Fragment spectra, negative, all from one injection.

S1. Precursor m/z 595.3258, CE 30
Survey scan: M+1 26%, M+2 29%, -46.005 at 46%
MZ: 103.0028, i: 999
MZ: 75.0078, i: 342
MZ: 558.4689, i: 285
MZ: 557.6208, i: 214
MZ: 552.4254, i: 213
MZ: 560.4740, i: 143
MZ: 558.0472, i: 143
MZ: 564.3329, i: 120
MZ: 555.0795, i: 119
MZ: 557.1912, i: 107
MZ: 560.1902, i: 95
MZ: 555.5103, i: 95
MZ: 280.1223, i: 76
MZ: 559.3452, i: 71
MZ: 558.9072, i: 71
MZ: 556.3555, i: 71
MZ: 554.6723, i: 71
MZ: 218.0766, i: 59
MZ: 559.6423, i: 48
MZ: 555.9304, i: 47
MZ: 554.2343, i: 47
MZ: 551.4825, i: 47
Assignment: The ion is C28H52O11P-. Another ion of the same compound would help confirm this. Observed at 1.6 min.

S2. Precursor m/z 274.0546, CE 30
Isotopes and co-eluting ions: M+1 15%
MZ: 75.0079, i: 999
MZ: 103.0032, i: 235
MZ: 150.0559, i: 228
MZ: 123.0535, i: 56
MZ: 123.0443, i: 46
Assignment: Candidate ion formulas, none certain: C10H12NO8- 0.76. If right, neutral C10H13NO8, [M-H]-. If C10H12NO8-: fragment formulas: 150.0559 C8H8NO2-, 123.0443 C7H7O2-, 103.0032 C3H3O4-, 75.0079 C2H3O3-. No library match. Observed at 1.6 min.

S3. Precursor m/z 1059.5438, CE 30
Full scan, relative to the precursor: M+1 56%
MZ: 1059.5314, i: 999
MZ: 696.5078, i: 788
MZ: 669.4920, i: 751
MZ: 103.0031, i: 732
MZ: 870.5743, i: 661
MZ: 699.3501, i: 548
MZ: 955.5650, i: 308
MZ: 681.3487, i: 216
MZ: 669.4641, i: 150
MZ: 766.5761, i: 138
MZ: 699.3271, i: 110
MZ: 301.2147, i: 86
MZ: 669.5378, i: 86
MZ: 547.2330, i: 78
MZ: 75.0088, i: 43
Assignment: Small ions: 103.0031 C3H3O4-, 75.0088 C2H3O3-. Formula: undetermined. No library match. Observed at 1.6 min.

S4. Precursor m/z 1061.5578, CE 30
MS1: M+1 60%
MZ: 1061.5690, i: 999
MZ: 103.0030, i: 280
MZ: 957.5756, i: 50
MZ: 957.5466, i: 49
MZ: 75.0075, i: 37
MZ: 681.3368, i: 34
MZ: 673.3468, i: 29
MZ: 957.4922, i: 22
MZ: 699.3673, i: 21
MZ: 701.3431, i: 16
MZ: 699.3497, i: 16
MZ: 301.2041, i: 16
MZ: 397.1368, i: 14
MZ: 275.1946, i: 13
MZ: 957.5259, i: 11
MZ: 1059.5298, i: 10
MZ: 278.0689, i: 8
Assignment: Small ions: 103.0030 C3H3O4-, 75.0075 C2H3O3-. Formula: undetermined. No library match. Observed at 1.6 min.

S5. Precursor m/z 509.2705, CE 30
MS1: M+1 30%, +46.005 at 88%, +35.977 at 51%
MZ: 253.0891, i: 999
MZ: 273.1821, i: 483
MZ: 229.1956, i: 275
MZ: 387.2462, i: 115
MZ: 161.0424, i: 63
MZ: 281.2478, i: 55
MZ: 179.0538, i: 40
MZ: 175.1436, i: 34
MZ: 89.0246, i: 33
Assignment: Probably MGMG 18:5, C27H42O9, as [M-H]-. Estimated probability 0.80. Observed at 1.6 min.
Peaks: 179.0538: C6H11O6-; 229.1956: C17H25-; 253.0891: C16H13O3-; 281.2478: C18H33O2-

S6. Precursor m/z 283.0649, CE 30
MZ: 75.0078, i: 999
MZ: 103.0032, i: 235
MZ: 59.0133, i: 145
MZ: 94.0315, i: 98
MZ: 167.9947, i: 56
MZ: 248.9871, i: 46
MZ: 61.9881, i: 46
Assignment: Tentative composition C13H15O5S-. Another ion of the same compound would help confirm this. Estimated probability 0.79. The spectrum may be mixed. Observed at 1.6 min.
Peaks: 59.0133: C2H3O2-; 75.0078: C2H3O3-; 103.0032: C3H3O4-

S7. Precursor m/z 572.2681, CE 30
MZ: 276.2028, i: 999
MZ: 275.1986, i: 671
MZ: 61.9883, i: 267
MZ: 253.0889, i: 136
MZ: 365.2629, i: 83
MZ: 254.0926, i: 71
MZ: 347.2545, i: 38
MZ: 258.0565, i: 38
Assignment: Candidate ion formulas, none certain: C31H42NO7S- 0.23. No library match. Observed at 1.6 min.

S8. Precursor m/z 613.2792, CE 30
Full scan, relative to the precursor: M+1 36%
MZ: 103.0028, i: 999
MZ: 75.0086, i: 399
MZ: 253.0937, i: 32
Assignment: Small ions: 103.0028 C3H3O4-, 75.0086 C2H3O3-. Candidate ion formulas, none certain: C37H41O8- 0.29; C30H45O13- 0.09. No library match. Observed at 1.6 min.

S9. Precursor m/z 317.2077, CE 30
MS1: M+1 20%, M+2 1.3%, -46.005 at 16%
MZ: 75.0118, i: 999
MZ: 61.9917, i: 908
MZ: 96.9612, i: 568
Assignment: The ion is C20H29O3-. This scan alone may not settle the call. Some main peaks are unassigned, so the spectrum may be mixed. Observed at 1.6 min.

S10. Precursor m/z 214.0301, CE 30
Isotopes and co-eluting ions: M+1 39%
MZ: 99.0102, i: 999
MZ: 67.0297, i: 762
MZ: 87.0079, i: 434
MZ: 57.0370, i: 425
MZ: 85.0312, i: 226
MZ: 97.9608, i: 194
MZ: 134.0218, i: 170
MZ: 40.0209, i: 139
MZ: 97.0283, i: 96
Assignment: Small ions: 99.0102 C4H3O3-, 87.0079 C3H3O3-, 85.0312 C4H5O2-, 67.0297 C3H3N2-, 40.0209 C2H2N-. Formula: undetermined. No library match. Observed at 1.6 min.

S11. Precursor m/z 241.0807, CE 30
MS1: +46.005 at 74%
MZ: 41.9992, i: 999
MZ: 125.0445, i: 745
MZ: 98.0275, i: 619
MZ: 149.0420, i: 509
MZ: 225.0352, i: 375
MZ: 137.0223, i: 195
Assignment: The ion is C10H13N2O5-. This scan alone may not settle the call. Estimated probability 0.93. Observed at 1.6 min.
Peaks: 41.9992: CNO-; 125.0445: C3H9O5-; 137.0223: C7H5O3-
Possible structures for C10H14N2O5 [M-H]- (probability): 0.42 Thymidine, Cc1cn(C2CC(O)C(CO)O2)c(=O)[nH]c1=O; 0.58 not listed

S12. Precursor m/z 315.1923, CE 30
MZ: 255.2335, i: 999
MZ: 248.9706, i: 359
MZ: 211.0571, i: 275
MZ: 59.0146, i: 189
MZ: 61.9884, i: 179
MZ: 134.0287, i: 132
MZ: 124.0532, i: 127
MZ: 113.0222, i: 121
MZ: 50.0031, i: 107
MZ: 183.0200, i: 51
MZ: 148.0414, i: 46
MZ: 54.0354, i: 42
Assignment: The ion is C20H27O3-. This scan alone may not settle the call. Some main peaks are unassigned, so the spectrum may be mixed. Observed at 1.6 min.

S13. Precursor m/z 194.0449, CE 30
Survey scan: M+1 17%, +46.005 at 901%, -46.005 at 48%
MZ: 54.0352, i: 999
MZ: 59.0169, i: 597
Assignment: Tentative composition C9H8NO4-. This scan alone may not settle the call. Estimated probability 0.83. Observed at 1.7 min.
Peaks: 54.0352: C3H4N-

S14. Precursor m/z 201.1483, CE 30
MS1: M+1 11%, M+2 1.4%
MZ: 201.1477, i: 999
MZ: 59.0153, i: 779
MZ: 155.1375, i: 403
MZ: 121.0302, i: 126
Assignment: C11H21O3-; most likely C11H22O3 as [M-H]-. No structure assigned. This scan alone may not settle the call. Estimated probability 0.90. Observed at 1.7 min.
Peaks: 59.0153: C2H3O2-; 201.1477: C11H21O3- precursor
Possible structures for C11H22O3 [M-H]- (probability): 0.12 11-hydroxyundecanoic acid, O=C(O)CCCCCCCCCCO; 0.04 3S-hydroxy-undecanoic acid, CCCCCCCCC(O)CC(=O)O; 0.84 not listed

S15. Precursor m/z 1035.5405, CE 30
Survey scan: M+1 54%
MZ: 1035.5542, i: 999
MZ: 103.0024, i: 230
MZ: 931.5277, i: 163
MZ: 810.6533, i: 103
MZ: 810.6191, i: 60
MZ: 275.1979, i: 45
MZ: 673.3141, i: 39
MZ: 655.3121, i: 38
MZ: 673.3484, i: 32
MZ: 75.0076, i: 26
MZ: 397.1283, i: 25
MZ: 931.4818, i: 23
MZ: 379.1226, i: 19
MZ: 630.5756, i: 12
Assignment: Small ions: 103.0024 C3H3O4-, 75.0076 C2H3O3-. Formula: undetermined. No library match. Observed at 1.7 min.

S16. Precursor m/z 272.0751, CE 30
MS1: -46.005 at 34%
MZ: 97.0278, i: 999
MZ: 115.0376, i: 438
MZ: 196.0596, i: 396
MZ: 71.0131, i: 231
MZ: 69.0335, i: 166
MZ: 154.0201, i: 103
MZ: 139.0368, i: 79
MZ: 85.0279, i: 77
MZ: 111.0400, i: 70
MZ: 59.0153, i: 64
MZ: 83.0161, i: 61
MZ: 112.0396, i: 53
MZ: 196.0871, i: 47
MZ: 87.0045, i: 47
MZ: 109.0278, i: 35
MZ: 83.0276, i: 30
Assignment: Tentative composition C11H14NO7-. This scan alone may not settle the call. Estimated probability 0.69. Observed at 1.7 min.
Peaks: 59.0153: C2H3O2-; 69.0335: C4H5O-; 71.0131: C3H3O2-; 85.0279: C4H5O2-; 97.0278: C5H5O2-; 112.0396: C5H6NO2-; 196.0596: C9H10NO4-

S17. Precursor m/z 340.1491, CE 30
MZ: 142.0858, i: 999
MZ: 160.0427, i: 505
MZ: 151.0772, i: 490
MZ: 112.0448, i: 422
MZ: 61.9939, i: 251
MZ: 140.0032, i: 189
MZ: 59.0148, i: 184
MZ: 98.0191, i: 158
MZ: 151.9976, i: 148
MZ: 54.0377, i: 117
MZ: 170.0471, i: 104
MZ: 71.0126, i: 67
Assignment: Small ions: 71.0126 C3H3O2-, 59.0148 C2H3O2-. Candidate ion formulas, none certain: C13H27NO7P- 0.12. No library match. Observed at 1.7 min.

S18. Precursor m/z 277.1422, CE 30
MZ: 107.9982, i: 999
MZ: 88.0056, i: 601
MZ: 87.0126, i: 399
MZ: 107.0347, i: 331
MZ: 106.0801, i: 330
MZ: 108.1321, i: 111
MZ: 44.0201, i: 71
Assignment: Tentative composition C16H21O4-. This scan alone may not settle the call. Some main peaks are unassigned, so the spectrum may be mixed. The spectrum may be mixed. Observed at 1.7 min.

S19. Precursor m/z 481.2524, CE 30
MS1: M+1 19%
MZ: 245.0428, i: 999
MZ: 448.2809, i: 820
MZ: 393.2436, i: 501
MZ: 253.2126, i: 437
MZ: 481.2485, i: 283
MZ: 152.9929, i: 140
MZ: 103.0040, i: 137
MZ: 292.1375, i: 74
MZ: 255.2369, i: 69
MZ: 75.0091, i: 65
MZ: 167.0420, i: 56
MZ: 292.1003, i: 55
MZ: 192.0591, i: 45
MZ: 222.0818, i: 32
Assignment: Tentative composition C22H42O9P-. Likely class: Glycerophospholipids. Estimated probability 0.81. Observed at 1.7 min.
Peaks: 75.0091: C2H3O3-; 103.0040: C3H3O4-; 393.2436: C19H38O6P-

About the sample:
Acquired on: ABI Sciex 6600 TripleTOF
This injection: method: HILIC, negative mode; run type: pooled QC; chromatography: HILIC; ACQUITY UPLC BEH Amide (100 x 2.1mm,1.7um); material: Holobiont; sample source: holobiont
Title: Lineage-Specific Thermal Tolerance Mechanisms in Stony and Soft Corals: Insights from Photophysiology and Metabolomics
